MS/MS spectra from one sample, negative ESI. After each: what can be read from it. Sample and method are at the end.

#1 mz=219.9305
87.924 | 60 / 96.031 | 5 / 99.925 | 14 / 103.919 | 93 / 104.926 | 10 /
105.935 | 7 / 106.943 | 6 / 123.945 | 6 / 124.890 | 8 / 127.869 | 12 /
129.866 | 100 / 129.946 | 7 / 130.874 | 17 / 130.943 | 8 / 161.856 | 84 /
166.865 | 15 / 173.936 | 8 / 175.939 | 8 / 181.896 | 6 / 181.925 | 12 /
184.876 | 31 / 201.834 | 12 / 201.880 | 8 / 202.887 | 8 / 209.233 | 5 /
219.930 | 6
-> Likely inorganic or metal-containing ion. RT = 1.4 min Collision energy 40.

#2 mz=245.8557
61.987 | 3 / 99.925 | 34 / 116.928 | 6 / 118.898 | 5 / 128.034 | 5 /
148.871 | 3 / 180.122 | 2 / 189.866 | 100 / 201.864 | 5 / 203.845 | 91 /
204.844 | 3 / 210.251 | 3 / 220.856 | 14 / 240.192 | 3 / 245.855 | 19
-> Likely inorganic or metal-containing ion. RT = 1.5 min Collision energy 40.

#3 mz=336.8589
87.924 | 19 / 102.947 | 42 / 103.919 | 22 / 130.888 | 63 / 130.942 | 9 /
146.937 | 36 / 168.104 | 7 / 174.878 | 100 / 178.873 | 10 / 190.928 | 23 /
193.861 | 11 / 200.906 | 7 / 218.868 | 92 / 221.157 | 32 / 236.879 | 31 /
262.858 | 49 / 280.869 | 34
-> Likely inorganic or metal-containing ion. RT = 1.5 min Collision energy 40.

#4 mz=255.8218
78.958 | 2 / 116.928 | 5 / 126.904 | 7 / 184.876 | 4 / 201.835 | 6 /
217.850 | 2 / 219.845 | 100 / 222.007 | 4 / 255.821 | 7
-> Likely inorganic or metal-containing ion. RT = 1.5 min Collision energy 40.

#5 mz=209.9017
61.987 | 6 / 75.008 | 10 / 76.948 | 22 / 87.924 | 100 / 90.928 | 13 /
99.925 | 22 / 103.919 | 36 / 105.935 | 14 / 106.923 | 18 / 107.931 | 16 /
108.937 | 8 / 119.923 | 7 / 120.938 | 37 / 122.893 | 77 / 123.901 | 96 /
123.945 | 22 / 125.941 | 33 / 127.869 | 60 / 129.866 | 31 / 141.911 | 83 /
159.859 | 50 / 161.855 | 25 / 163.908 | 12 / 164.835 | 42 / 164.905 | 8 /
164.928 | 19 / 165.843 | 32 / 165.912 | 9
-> Likely inorganic or metal-containing ion. RT = 1.5 min Collision energy 40.

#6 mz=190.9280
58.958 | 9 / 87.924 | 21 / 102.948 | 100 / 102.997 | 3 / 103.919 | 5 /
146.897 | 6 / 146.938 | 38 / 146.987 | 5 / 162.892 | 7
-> Likely inorganic or metal-containing ion. RT = 1.5 min Collision energy 40.

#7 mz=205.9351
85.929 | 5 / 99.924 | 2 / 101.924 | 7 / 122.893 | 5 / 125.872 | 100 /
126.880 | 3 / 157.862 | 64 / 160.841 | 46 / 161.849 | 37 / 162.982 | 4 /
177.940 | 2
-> Likely inorganic or metal-containing ion. The spectrum may be mixed. RT = 1.4 min Collision energy 40.

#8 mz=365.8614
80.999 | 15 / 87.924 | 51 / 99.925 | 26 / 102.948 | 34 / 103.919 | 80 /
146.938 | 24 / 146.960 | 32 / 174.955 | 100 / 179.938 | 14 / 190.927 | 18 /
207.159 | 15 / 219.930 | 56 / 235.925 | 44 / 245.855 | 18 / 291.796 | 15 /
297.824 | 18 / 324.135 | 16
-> Likely inorganic or metal-containing ion. The spectrum may be mixed. RT = 1.4 min Collision energy 40.

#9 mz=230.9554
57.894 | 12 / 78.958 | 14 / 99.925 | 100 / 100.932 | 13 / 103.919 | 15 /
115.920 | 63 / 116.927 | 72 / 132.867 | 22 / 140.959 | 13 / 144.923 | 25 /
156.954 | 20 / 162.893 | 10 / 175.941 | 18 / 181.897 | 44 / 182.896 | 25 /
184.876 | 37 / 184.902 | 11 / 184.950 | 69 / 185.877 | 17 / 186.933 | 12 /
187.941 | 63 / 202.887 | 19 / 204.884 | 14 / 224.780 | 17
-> Likely inorganic or metal-containing ion. RT = 1.4 min Collision energy 40.

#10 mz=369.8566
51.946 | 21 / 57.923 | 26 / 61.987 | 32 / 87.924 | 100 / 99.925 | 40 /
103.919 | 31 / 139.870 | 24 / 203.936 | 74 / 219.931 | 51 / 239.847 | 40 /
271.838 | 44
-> Likely inorganic or metal-containing ion. The spectrum may be mixed. RT = 1.5 min Collision energy 40.

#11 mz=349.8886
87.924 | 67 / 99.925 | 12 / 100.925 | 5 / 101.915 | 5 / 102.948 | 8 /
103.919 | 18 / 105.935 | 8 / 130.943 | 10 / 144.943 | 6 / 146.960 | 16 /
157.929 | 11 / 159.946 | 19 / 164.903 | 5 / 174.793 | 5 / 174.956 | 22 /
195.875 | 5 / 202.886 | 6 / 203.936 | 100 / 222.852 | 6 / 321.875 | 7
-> Likely inorganic or metal-containing ion. The spectrum may be mixed. RT = 1.5 min Collision energy 40.

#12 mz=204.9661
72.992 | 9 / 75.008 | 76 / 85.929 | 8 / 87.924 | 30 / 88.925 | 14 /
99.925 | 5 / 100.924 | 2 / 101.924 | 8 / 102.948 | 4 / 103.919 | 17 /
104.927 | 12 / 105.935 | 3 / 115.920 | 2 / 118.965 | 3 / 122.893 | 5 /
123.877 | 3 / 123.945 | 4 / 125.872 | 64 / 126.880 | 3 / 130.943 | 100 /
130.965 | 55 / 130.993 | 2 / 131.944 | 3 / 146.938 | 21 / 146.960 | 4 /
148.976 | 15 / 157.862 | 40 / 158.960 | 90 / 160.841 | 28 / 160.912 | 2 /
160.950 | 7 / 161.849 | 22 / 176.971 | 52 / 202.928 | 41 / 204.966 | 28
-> Likely inorganic or metal-containing ion. RT = 1.5 min Collision energy 40.

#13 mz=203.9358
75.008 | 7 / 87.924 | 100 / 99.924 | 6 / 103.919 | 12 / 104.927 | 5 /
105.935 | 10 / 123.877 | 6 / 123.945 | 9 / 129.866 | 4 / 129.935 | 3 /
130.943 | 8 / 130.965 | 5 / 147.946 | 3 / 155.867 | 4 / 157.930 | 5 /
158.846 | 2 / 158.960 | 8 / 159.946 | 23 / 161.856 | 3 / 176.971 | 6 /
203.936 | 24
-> Likely inorganic or metal-containing ion. RT = 1.5 min Collision energy 40.

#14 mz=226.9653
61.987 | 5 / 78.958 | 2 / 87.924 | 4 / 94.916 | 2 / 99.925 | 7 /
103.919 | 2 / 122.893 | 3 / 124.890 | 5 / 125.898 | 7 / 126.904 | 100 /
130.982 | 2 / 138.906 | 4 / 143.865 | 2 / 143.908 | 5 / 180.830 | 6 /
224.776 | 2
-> Likely inorganic or metal-containing ion. The spectrum may be mixed. RT = 1.4 min Collision energy 40.

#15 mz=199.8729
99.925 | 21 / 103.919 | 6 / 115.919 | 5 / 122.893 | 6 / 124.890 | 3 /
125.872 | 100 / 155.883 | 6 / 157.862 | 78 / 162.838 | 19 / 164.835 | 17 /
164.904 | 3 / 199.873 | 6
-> Likely inorganic or metal-containing ion. RT = 1.5 min Collision energy 40.

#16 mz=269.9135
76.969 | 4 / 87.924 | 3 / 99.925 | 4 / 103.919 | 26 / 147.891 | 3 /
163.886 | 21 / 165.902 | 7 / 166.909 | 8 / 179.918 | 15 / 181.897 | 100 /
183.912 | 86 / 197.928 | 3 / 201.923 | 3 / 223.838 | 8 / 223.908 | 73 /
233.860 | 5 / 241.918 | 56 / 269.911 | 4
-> Likely inorganic or metal-containing ion. RT = 1.5 min Collision energy 40.

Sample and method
Source: Edwardsiella tarda
Instrument: Agilent 6470A
Strain: ATCC 15947
Time: 5 h
Material: Bacterial cells
Treatment: exogenous L-arginine
Medium: M9 minimal medium
Run details: sample source: Wild-type
Dataset: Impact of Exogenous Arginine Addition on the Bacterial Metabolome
